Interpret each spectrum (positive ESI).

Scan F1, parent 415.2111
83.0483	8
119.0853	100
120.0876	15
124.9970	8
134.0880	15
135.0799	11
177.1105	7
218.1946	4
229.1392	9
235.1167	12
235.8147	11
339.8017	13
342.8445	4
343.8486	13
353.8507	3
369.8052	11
Tentative composition C24H31O6+. (p = 0.88). RT 911 s.
Peak assignments: 83.0483: C5H7O+; 119.0853: C9H11+; 135.0799: C9H11O+; 235.1167: C10H19O6+

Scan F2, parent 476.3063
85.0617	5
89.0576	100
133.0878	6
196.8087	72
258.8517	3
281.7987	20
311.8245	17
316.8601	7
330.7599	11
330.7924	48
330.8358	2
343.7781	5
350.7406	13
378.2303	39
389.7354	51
Tentative composition C20H46NO11+. Some main peaks are unassigned, so the spectrum may be mixed. RT 912 s.

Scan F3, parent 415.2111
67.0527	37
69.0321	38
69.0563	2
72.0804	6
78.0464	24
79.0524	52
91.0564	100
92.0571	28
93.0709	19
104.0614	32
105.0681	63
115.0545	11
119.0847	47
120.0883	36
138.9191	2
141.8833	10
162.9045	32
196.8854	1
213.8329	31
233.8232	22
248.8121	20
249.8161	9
The ion is C24H31O6+. Some main peaks are unassigned, so the spectrum may be mixed. RT 910 s.

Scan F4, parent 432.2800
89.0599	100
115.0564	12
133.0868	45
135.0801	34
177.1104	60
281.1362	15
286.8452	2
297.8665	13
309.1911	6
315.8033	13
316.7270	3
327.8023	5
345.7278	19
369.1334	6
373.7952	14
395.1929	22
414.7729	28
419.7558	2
Tentative composition C18H42NO10+. RT 912 s.

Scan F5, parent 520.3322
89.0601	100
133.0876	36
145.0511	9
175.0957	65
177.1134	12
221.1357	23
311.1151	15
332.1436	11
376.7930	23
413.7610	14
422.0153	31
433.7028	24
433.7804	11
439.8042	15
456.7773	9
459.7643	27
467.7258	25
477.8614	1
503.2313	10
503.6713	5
Tentative composition C22H50NO12+. Some main peaks are unassigned, so the spectrum may be mixed. RT 913 s.

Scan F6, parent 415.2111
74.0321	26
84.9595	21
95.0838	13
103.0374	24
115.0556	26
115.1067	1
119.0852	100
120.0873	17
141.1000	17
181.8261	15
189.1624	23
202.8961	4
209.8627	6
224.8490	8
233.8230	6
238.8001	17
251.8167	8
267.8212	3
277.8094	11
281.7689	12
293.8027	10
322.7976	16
The ion is C24H31O6+. A better scan would help confirm this. Some main peaks are unassigned, so the spectrum may be mixed. RT 911 s.

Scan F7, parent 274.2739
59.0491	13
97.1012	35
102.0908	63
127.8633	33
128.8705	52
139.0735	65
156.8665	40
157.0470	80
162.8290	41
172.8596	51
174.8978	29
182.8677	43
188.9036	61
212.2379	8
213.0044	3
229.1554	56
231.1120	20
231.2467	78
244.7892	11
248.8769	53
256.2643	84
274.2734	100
The ion is C16H36NO2+. Some main peaks are unassigned, so the spectrum may be mixed. RT 913 s.

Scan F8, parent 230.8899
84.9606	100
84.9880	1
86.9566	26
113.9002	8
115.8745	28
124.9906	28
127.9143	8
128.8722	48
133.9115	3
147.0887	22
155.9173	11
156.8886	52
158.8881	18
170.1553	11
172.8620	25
Likely inorganic or metal-containing ion. (p = 0.65). RT 911 s.

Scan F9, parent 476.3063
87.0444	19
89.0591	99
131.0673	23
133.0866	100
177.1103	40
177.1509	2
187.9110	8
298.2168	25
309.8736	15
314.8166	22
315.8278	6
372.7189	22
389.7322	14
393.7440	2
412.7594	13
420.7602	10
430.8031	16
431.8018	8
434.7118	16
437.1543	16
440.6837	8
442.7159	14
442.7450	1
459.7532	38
[M+NH4]+ of C20H42O11, probably decaethylene glycol, OCCOCCOCCOCCOCCOCCOCCOCCOCCOCCO. Some main peaks are unassigned, so the spectrum may be mixed. RT 912 s.

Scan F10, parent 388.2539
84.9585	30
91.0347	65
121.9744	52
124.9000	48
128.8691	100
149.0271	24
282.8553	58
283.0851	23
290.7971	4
Tentative composition C16H38NO9+. A better scan would help confirm this. Some main peaks are unassigned, so the spectrum may be mixed. RT 912 s.

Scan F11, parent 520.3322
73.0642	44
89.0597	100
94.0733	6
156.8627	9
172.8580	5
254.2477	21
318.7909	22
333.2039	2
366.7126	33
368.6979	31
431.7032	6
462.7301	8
Tentative composition C22H50NO12+. (p = 0.74). RT 913 s.
Peak assignments: 73.0642: C4H9O+; 89.0597: C4H9O2+; 254.2477: C16H32NO+

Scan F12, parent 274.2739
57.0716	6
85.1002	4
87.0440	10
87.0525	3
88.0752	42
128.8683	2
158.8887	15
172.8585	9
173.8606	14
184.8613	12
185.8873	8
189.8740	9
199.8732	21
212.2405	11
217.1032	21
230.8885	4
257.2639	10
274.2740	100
The ion is C16H36NO2+. RT 910 s.

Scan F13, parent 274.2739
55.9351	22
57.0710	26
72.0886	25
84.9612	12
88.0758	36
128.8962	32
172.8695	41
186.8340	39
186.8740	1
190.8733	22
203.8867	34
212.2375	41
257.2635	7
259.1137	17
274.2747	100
The ion is C16H36NO2+. Some main peaks are unassigned, so the spectrum may be mixed. RT 910 s.

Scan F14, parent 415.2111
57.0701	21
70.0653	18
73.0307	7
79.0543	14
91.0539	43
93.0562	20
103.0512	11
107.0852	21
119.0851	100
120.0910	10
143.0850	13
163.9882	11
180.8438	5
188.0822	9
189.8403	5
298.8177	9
Low-mass fragments fit 143.0850 C11H11+, 119.0851 C9H11+, 107.0852 C8H11+, 91.0539 C7H7+, 79.0543 C6H7+, 70.0653 C4H8N+, 57.0701 C4H9+. RT 911 s.

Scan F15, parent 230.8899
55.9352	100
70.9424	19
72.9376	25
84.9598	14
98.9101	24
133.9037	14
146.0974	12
Likely inorganic or metal-containing ion. (p = 0.80). RT 911 s.

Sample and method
Organism or sample type: Tunicata
Mass spectrometer: 6545 Q-TOF LC/MS
Preparation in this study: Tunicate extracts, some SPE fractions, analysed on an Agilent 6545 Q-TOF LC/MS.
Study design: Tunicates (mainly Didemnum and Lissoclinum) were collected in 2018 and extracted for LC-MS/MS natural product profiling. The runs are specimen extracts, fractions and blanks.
Method: Agilent 6545 Q-TOF LC/MS
Material: tunicate
Data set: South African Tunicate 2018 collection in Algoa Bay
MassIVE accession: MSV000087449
